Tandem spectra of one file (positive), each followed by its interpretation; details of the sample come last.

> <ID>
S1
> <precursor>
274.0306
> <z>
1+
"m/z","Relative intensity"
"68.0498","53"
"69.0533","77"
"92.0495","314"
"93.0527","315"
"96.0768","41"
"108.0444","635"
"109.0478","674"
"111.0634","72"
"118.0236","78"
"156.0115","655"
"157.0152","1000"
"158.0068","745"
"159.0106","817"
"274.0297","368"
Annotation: Small ions: 92.0495 C6H6N+, 68.0498 C4H6N+. No confident formula. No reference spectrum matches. tR 132 s.

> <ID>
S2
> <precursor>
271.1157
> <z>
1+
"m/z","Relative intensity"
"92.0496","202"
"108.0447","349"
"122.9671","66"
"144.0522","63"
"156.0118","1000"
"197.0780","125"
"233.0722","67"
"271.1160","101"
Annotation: Small ions: 108.0447 C6H6NO+, 92.0496 C6H6N+. No confident formula. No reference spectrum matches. tR 144 s.

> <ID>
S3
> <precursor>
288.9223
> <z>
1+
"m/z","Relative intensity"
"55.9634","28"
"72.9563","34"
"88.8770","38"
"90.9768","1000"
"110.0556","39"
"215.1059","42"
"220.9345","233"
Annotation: Reads as inorganic or metal-containing ion. tR 172 s.

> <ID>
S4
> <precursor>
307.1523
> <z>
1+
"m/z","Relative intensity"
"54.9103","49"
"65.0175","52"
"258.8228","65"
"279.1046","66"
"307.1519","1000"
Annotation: Ion formula probably C15H24NaO5+. tR 173 s.

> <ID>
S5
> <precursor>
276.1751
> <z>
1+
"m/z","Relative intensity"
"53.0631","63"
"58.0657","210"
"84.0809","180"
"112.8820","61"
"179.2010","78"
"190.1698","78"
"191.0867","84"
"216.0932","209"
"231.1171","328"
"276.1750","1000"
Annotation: [M+H]+ of C20H21N; best candidate, uncertain: cyclobenzaprine, CN(C)CCC=C1c2ccccc2C=Cc2ccccc21. tR 213 s.
Structure candidates, most likely first: 0.58 cyclobenzaprine, CN(C)CCC=C1c2ccccc2C=Cc2ccccc21 as [M+H]+; 0.07 CN(C)CCC=C1C=c2ccccc2=Cc2ccccc21 as [M+H]+; 0.07 CN(C)CCCC1(O)c2ccccc2C=Cc2ccccc21 as [M+H-H2O]+; 0.05 CN(C)CCCC1(O)C=c2ccccc2=Cc2ccccc21 as [M+H-H2O]+; 0.05 E-10-Hydroxyamitriptyline, CN(C)CCC=C1c2ccccc2CC(O)c2ccccc21 as [M+H-H2O]+; 0.18 not listed
Peak formulas, by exact mass: 276.1750 precursor; 231.1171 C18H15+; 216.0932 C17H12+•; 191.0867 C15H11+; 84.0809 C5H10N+; 58.0657 C3H8N+

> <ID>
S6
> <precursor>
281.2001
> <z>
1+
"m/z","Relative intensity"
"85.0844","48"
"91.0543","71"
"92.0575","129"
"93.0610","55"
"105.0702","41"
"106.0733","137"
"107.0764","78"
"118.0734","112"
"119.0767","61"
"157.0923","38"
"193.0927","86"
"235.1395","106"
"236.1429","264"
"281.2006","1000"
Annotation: Neutral losses: C2H7N to 236.1429. Small ions: 105.0702 C8H9+, 91.0543 C7H7+. Commonly read as 91.0543 (benzyl or tropylium), though other structures fit. No confident formula. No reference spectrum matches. tR 218 s.

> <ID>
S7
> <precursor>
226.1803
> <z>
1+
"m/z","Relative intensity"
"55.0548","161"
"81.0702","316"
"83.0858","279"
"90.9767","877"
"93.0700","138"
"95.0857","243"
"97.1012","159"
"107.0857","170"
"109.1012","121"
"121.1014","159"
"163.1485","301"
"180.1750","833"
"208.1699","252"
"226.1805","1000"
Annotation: Ion formula probably C13H24NO2+. tR 220 s.
Peak formulas, by exact mass: 226.1805 precursor; 208.1699 C13H22NO+; 180.1750 C12H22N+; 163.1485 C12H19+; 121.1014 C9H13+; 109.1012 C8H13+; 107.0857 C8H11+; 97.1012 C7H13+; 95.0857 C7H11+; 93.0700 C7H9+; 83.0858 C6H11+; 81.0702 C6H9+; 55.0548 C4H7+

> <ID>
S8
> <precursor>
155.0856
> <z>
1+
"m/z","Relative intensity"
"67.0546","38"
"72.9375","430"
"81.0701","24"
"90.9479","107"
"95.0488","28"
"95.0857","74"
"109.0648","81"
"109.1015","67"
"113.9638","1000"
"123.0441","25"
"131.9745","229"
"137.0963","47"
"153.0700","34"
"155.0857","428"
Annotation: No confident formula. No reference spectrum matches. tR 222 s.

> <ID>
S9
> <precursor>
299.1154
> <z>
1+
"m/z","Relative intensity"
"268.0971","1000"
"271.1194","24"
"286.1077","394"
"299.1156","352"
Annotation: Candidate ion formulas, none certain: C15H15N4O3+ (100% of fragment height). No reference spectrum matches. tR 248 s.

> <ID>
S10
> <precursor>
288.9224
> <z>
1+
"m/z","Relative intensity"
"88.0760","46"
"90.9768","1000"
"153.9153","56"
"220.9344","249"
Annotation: Reads as inorganic or metal-containing ion. tR 344 s.

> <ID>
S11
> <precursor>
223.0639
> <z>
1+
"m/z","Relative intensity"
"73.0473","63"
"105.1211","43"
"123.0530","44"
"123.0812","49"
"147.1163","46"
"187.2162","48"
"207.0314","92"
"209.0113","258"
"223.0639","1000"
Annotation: No confident formula. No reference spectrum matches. tR 362 s.

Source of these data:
Mass spectrometer: Q Exactive
Run type: pooled QC
Dataset: 05122022 Osteoarthritis plasma
MassIVE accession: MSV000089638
